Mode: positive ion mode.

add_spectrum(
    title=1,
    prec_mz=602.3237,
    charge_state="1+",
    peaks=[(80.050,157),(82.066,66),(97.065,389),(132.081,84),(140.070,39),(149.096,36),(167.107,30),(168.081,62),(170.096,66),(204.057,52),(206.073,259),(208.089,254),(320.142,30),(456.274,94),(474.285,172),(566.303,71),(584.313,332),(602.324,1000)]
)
Neutral losses: H2O to 584.313, 2 H2O to 566.303. Candidate ion formulas, none certain: C33H49NO7P+ 0.89. Top candidate: [M+H]+ of C33H48NO7P. Assuming C33H49NO7P+: peaks explained: 584.313 C33H47NO6P+, 566.303 C33H45NO5P+, 320.142 C17H23NO3P+, 170.096 C12H12N+, 168.081 C12H10N+, 167.107 C10H15O2+, 149.096 C10H13O+, 140.070 C7H10NO2+, 132.081 C9H10N+, 97.065 C6H9O+, 82.066 C5H8N+, 80.050 C5H6N+. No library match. tR 601 s.

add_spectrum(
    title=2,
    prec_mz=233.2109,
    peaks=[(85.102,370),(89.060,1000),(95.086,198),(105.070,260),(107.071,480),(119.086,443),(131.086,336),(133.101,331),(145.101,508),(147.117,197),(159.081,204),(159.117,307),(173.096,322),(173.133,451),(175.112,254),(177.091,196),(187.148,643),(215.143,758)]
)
Tentatively 2-(2-nonoxyethoxy)ethanol, CCCCCCCCCOCCOCCO or a related isomer (C13H28O3, [M+H]+). tR 601 s.

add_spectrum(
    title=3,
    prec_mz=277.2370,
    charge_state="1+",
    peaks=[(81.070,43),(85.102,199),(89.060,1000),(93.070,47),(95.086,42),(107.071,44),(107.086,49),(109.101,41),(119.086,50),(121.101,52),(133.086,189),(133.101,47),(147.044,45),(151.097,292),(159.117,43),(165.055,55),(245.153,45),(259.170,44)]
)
[M+H]+ of C15H32O4; best candidate, uncertain: 2-[2-(2-nonoxyethoxy)ethoxy]ethanol, CCCCCCCCCOCCOCCOCCO. Class: Organooxygen compounds. Estimated probability 0.57. tR 602 s.
Candidates for C15H32O4 [M+H]+, with the chance of each: 2-[2-(2-nonoxyethoxy)ethoxy]ethanol, CCCCCCCCCOCCOCCOCCO, p=57% | other, p=43%
Annotated peaks: 81.070 = C6H9+ | 85.102 = C6H13+ | 93.070 = C7H9+ | 95.086 = C7H11+ | 107.071 = C4H11O3+ | 107.086 = C8H11+ | 109.101 = C8H13+ | 119.086 = C9H11+ | 121.101 = C9H13+ | 151.097 = C6H15O4+

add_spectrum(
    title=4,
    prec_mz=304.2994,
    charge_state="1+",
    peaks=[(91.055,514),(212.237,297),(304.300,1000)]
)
[M]+ of C21H38N: Benzododecinium, CCCCCCCCCCCC[N+](C)(C)Cc1ccccc1, or an isomer much like it. Class: Benzene and substituted derivatives. Estimated probability 0.97. tR 602 s.
Candidates for C21H38N [M]+, with the chance of each: Benzododecinium, CCCCCCCCCCCC[N+](C)(C)Cc1ccccc1, p=97% | other, p=3%
Annotated peaks: 91.055 = C7H7+ | 212.237 = C14H30N+ | 304.300 = C21H38N+ precursor

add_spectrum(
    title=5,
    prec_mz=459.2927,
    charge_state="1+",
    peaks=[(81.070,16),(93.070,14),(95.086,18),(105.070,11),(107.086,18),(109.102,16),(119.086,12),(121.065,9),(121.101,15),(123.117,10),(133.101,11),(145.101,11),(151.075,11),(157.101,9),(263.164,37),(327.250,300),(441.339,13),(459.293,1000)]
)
Ion formula probably C22H44NaO8+. Estimated probability 0.81. tR 603 s.
Candidates for C22H44O8 [M+Na]+, with the chance of each: CCCCCCCCCCCCCCOCC(COO)OC1OCC(O)C(O)C1O, p=18% | other, p=82%
Annotated peaks: 81.070 = C6H9+ | 93.070 = C7H9+ | 95.086 = C7H11+ | 107.086 = C8H11+ | 109.102 = C8H13+ | 119.086 = C9H11+ | 121.101 = C9H13+ | 327.250 = C17H36NaO4+ | 459.293 = C22H44NaO8+ precursor

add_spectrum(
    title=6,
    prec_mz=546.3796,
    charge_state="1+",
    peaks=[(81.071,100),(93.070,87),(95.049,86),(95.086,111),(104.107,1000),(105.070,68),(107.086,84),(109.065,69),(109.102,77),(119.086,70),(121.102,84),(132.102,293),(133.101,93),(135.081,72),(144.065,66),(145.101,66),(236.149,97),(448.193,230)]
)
The ion is C32H52NO6+. A better scan would help confirm this. Estimated probability 0.93. tR 604 s.
Annotated peaks: 81.071 = C6H9+ | 93.070 = C7H9+ | 95.049 = C6H7O+ | 95.086 = C7H11+ | 104.107 = C5H14NO+ | 105.070 = C8H9+ | 107.086 = C8H11+ | 109.065 = C7H9O+ | 109.102 = C8H13+ | 119.086 = C9H11+ | 121.102 = C9H13+ | 132.102 = C6H14NO2+ | 135.081 = C9H11O+ | 144.065 = C6H10NO3+ | 236.149 = C10H22NO5+

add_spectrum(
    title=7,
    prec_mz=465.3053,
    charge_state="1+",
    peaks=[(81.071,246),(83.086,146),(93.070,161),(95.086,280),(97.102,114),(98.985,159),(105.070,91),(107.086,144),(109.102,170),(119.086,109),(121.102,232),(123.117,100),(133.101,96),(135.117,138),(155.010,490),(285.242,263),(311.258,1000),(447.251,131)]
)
Ion formula probably C26H42NO6+. The selected precursor is its M+1 isotope peak. Estimated probability 0.61. tR 604 s.

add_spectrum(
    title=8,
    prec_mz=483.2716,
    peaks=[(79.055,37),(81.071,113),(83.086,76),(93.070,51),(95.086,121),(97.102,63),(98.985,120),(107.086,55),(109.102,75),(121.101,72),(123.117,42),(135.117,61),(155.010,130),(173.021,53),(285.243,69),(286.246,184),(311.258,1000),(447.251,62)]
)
C22H44O9P+; most likely C22H43O9P as [M+H]+. No structure assigned. Class: Glycerophospholipids. Estimated probability 0.97. tR 605 s.
Annotated peaks: 81.071 = C6H9+ | 83.086 = C6H11+ | 93.070 = C7H9+ | 95.086 = C7H11+ | 97.102 = C7H13+ | 98.985 = H4O4P+ | 107.086 = C8H11+ | 109.102 = C8H13+ | 121.101 = C9H13+ | 123.117 = C9H15+ | 135.117 = C10H15+ | 155.010 = C3H8O5P+ | 173.021 = C3H10O6P+ | 285.243 = C17H33O3+ | 311.258 = C19H35O3+ | 447.251 = C22H40O7P+

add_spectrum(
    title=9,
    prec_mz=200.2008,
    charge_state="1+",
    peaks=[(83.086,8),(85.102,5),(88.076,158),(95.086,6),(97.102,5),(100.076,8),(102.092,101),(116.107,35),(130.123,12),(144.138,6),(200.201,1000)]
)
Likely Dodecanamide, CCCCCCCCCCCC(N)=O or a close isomer (C12H25NO, [M+H]+). Class: Fatty Acyls. Estimated probability 0.82. tR 605 s.
Candidates for C12H25NO [M+H]+, with the chance of each: Dodecanamide, CCCCCCCCCCCC(N)=O, p=82% | other, p=18%
Annotated peaks: 83.086 = C6H11+ | 88.076 = C4H10NO+ | 100.076 = C5H10NO+ | 102.092 = C5H12NO+ | 116.107 = C6H14NO+ | 130.123 = C7H16NO+ | 200.201 = C12H26NO+ precursor

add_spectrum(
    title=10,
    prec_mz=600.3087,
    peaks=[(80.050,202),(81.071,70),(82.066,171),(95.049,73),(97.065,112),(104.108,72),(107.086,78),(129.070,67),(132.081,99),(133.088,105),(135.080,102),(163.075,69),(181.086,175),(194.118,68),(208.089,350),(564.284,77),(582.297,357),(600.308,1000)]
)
By mass alone: 135.080 C9H11O+, 132.081 C9H10N+, 129.070 C10H9+, 107.086 C8H11+, 104.108 C5H14NO+, 97.065 C6H9O+, 95.049 C6H7O+, 82.066 C5H8N+, 81.071 C6H9+, 80.050 C5H6N+. Possible markers: 104.108 (choline). No confident formula. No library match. tR 606 s.

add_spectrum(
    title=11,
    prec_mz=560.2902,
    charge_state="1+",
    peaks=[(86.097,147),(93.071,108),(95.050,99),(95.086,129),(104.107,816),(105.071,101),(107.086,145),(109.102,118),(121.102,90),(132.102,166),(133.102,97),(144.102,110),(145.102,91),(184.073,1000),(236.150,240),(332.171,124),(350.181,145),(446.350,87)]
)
By mass alone: 144.102 C7H14NO2+, 132.102 C6H14NO2+, 121.102 C9H13+, 109.102 C8H13+, 107.086 C8H11+, 105.071 C8H9+, 104.107 C5H14NO+, 95.086 C7H11+, 95.050 C6H7O+, 93.071 C7H9+, 86.097 C5H12N+. Possible markers: 104.107 (choline). No confident formula. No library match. tR 607 s.

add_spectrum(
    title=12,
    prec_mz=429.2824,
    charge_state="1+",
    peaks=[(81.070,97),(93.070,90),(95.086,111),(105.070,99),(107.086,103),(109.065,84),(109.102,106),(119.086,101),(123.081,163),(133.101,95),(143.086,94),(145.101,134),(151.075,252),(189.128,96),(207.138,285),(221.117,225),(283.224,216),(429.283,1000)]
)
C21H42NaO7+; most likely C21H42O7 as [M+Na]+. No structure assigned. This ion alone may not settle the call. Estimated probability 0.84. tR 609 s.
Annotated peaks: 81.070 = C6H9+ | 93.070 = C7H9+ | 95.086 = C7H11+ | 105.070 = C8H9+ | 107.086 = C8H11+ | 109.065 = C7H9O+ | 109.102 = C8H13+ | 119.086 = C9H11+ | 123.081 = C8H11O+ | 143.086 = C11H11+ | 151.075 = C9H11O2+ | 189.128 = C13H17O+ | 207.138 = C13H19O2+ | 221.117 = C13H17O3+ | 283.224 = C15H32NaO3+ | 429.283 = C21H42NaO7+ precursor

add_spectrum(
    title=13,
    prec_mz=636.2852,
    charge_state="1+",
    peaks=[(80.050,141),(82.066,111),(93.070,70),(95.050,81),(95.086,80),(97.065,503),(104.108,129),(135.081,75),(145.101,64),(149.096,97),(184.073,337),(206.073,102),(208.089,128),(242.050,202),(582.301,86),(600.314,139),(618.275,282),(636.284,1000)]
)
Neutral losses: H2O to 618.275. By mass alone: 149.096 C10H13O+, 135.081 C9H11O+, 104.108 C5H14NO+, 97.065 C6H9O+, 95.086 C7H11+, 95.050 C6H7O+, 93.070 C7H9+, 82.066 C5H8N+, 80.050 C5H6N+. Possible markers: 104.108 (choline). No confident formula. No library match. tR 610 s.

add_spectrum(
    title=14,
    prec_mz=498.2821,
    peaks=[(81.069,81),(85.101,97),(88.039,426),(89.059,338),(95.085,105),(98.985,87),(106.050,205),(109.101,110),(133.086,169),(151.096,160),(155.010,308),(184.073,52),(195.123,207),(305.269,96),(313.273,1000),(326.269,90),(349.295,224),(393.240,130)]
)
A weak lead: LPS 16:0, C22H44NO9P, [M+H]+. Estimated probability 0.52. tR 610 s.
Annotated peaks: 81.069 = C6H9+ | 85.101 = C6H13+ | 88.039 = C3H6NO2+ | 89.059 = C4H9O2+ | 95.085 = C7H11+ | 98.985 = H4O4P+ | 106.050 = C3H8NO3+ | 109.101 = C8H13+ | 151.096 = C6H15O4+ | 155.010 = C3H8O5P+ | 184.073 = C5H15NO4P+ | 195.123 = C8H19O5+ | 305.269 = C17H37O4+ | 313.273 = C19H37O3+ | 326.269 = C19H36NO3+ | 349.295 = C19H41O5+ | 393.240 = C19H38O6P+

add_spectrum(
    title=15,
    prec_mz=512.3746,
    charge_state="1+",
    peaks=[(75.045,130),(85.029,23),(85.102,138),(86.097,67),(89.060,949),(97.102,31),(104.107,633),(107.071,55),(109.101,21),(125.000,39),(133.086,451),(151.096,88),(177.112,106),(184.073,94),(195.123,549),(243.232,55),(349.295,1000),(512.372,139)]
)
By mass alone: 107.071 C4H11O3+, 104.107 C5H14NO+, 89.060 C4H9O2+, 86.097 C5H12N+, 85.102 C6H13+, 75.045 C3H7O2+. Possible markers: 104.107 (choline), 89.060 (polyethylene glycol unit). No confident formula. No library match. tR 612 s.

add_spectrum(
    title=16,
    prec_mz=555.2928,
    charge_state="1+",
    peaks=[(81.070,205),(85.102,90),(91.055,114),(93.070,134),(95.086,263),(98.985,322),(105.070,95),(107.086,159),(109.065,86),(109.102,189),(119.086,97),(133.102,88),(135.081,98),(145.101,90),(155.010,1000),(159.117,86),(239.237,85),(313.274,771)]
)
Ion formula probably C30H44NaO8+. Estimated probability 0.52. tR 612 s.
Annotated peaks: 81.070 = C6H9+ | 85.102 = C6H13+ | 91.055 = C7H7+ | 93.070 = C7H9+ | 95.086 = C7H11+ | 105.070 = C8H9+ | 107.086 = C8H11+ | 109.065 = C7H9O+ | 109.102 = C8H13+ | 119.086 = C9H11+ | 135.081 = C9H11O+ | 159.117 = C12H15+ | 239.237 = C16H31O+ | 313.274 = C19H37O3+

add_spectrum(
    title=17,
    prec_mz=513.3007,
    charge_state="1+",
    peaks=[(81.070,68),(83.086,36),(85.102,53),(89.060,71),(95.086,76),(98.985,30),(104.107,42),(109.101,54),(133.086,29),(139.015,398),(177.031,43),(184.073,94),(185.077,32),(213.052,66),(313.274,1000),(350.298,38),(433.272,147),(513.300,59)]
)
By mass alone: 109.101 C8H13+, 95.086 C7H11+, 89.060 C4H9O2+, 85.102 C6H13+, 81.070 C6H9+. No confident formula. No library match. tR 615 s.

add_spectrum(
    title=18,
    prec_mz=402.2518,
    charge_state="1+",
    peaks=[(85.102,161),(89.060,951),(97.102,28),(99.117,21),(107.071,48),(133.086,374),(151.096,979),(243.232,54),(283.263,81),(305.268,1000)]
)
C17H40NO7S+; most likely C17H36O7S as [M+NH4]+. No structure assigned. Estimated probability 0.71. tR 616 s.
Candidates for C17H36O7S [M+NH4]+, with the chance of each: 2-[2-(2-undecoxyethoxy)ethoxy]ethyl hydrogen sulfate, CCCCCCCCCCCOCCOCCOCCOS(=O)(=O)O, p=38% | other, p=62%
Annotated peaks: 85.102 = C6H13+ | 89.060 = C4H9O2+ | 107.071 = C4H11O3+ | 151.096 = C6H15O4+ | 243.232 = C15H31O2+ | 305.268 = C17H37O4+

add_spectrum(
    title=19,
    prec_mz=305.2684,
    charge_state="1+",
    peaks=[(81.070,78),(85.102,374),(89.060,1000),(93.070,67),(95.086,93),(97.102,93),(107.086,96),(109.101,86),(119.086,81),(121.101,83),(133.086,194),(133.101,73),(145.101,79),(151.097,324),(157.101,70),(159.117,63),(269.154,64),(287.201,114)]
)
Tentatively 2-[2-(2-undecoxyethoxy)ethoxy]ethanol, CCCCCCCCCCCOCCOCCOCCO or a related isomer (C17H36O4, [M+H]+). Class: Organooxygen compounds. Estimated probability 0.64. tR 616 s.
Candidates for C17H36O4 [M+H]+, with the chance of each: 2-[2-(2-undecoxyethoxy)ethoxy]ethanol, CCCCCCCCCCCOCCOCCOCCO, p=64% | 2-[2-[2-(8-methyldecoxy)ethoxy]ethoxy]ethanol, CCC(C)CCCCCCCOCCOCCOCCO, p=3% | other, p=33%
Annotated peaks: 81.070 = C6H9+ | 85.102 = C6H13+ | 93.070 = C7H9+ | 95.086 = C7H11+ | 97.102 = C7H13+ | 107.086 = C8H11+ | 109.101 = C8H13+ | 119.086 = C9H11+ | 121.101 = C9H13+ | 151.097 = C6H15O4+

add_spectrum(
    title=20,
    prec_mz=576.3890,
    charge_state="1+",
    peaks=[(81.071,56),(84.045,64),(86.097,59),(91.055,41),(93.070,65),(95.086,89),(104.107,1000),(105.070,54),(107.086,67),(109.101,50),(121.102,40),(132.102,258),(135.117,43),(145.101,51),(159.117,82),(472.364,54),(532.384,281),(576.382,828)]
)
Candidate ion formulas, none certain: C33H54NO7+ 0.81. Assuming C33H54NO7+: fragment formulas: 472.364 C26H50NO6+, 159.117 C12H15+, 135.117 C10H15+, 132.102 C6H14NO2+, 121.102 C9H13+, 109.101 C8H13+, 107.086 C8H11+, 105.070 C8H9+, 104.107 C5H14NO+, 95.086 C7H11+, 93.070 C7H9+, 91.055 C7H7+, 86.097 C5H12N+, 84.045 C4H6NO+, 81.071 C6H9+. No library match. tR 617 s.

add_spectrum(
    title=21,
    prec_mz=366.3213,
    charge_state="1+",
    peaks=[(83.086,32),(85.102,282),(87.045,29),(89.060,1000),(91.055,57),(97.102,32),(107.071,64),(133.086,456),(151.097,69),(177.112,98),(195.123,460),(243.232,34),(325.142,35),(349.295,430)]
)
Tentatively 2-[2-[2-(2-undecoxyethoxy)ethoxy]ethoxy]ethanol, CCCCCCCCCCCOCCOCCOCCOCCO or a related isomer (C19H40O5, [M+NH4]+). Class: Organooxygen compounds. Estimated probability 0.51. tR 617 s.
Candidates for C19H40O5 [M+NH4]+, with the chance of each: 2-[2-[2-(2-undecoxyethoxy)ethoxy]ethoxy]ethanol, CCCCCCCCCCCOCCOCCOCCOCCO, p=27% | other, p=73%
Annotated peaks: 85.102 = C6H13+ | 91.055 = C7H7+ | 107.071 = C4H11O3+ | 151.097 = C6H15O4+ | 195.123 = C8H19O5+ | 349.295 = C19H41O5+

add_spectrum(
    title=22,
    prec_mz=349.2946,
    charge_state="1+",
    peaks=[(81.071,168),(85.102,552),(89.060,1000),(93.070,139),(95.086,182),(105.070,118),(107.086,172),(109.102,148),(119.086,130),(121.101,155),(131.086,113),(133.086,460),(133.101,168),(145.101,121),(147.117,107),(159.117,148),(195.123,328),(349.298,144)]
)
Tentatively 2-[2-[2-(2-undecoxyethoxy)ethoxy]ethoxy]ethanol, CCCCCCCCCCCOCCOCCOCCOCCO or a related isomer (C19H40O5, [M+H]+). Estimated probability 0.51. tR 619 s.
Candidates for C19H40O5 [M+H]+, with the chance of each: 2-[2-[2-(2-undecoxyethoxy)ethoxy]ethoxy]ethanol, CCCCCCCCCCCOCCOCCOCCOCCO, p=51% | 2-[2-[2-[2-(3-methyldecoxy)ethoxy]ethoxy]ethoxy]ethanol, CCCCCCCC(C)CCOCCOCCOCCOCCO, p=5% | other, p=44%
Annotated peaks: 81.071 = C6H9+ | 85.102 = C6H13+ | 93.070 = C7H9+ | 95.086 = C7H11+ | 105.070 = C8H9+ | 107.086 = C8H11+ | 109.102 = C8H13+ | 119.086 = C9H11+ | 121.101 = C9H13+ | 131.086 = C10H11+ | 147.117 = C11H15+ | 159.117 = C12H15+ | 195.123 = C8H19O5+ | 349.298 = C19H41O5+ precursor

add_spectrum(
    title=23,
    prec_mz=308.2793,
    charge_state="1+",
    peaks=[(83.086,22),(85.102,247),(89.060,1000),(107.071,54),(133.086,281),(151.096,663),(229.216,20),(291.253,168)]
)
Tentatively 2-[2-(2-decoxyethoxy)ethoxy]ethanol, CCCCCCCCCCOCCOCCOCCO or a related isomer (C16H34O4, [M+NH4]+). Estimated probability 0.56. tR 620 s.
Candidates for C16H34O4 [M+NH4]+, with the chance of each: 2-[2-(2-decoxyethoxy)ethoxy]ethanol, CCCCCCCCCCOCCOCCOCCO, p=56% | 2-[2-[2-(8-methylnonoxy)ethoxy]ethoxy]ethanol, CC(C)CCCCCCCOCCOCCOCCO, p=11% | other, p=33%
Annotated peaks: 85.102 = C6H13+ | 107.071 = C4H11O3+ | 151.096 = C6H15O4+ | 291.253 = C16H35O4+

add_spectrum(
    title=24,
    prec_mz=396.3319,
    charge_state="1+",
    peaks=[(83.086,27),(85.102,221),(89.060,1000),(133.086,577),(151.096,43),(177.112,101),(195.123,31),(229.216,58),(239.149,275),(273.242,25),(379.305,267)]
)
Tentatively 2-[2-[2-[2-(2-decoxyethoxy)ethoxy]ethoxy]ethoxy]ethanol, CCCCCCCCCCOCCOCCOCCOCCOCCO or a related isomer (C20H42O6, [M+NH4]+). Class: Organooxygen compounds. Estimated probability 0.51. tR 621 s.
Candidates for C20H42O6 [M+NH4]+, with the chance of each: 2-[2-[2-[2-(2-decoxyethoxy)ethoxy]ethoxy]ethoxy]ethanol, CCCCCCCCCCOCCOCCOCCOCCOCCO, p=51% | CCCCC(C)CCCCOCCOCCOCCOCCOCCO, p=6% | CCCCCCC(C)CCOCCOCCOCCOCCOCCO, p=5% | CC(C)CCCCCCCOCCOCCOCCOCCOCCO, p=4% | CCCCCC(C)CCCOCCOCCOCCOCCOCCO, p=4% | other, p=30%
Annotated peaks: 85.102 = C6H13+ | 89.060 = C4H9O2+ | 151.096 = C6H15O4+ | 177.112 = C8H17O4+ | 239.149 = C10H23O6+ | 379.305 = C20H43O6+

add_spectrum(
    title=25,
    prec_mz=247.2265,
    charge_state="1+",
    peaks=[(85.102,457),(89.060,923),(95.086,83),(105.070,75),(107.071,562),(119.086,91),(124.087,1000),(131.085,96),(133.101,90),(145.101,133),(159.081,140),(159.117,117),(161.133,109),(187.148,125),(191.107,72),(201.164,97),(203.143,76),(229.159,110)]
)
C14H31O3+; most likely C14H30O3 as [M+H]+. No structure assigned. Estimated probability 0.86. tR 622 s.
Annotated peaks: 85.102 = C6H13+ | 95.086 = C7H11+ | 107.071 = C4H11O3+

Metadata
Source given for the study: environmental samples
Instrument: Q Exactive
Study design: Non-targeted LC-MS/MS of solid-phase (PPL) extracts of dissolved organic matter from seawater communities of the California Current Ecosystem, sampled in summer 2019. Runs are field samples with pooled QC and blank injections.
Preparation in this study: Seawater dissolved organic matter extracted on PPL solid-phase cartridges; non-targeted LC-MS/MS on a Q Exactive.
Extract: PPL solid-phase extraction
Material: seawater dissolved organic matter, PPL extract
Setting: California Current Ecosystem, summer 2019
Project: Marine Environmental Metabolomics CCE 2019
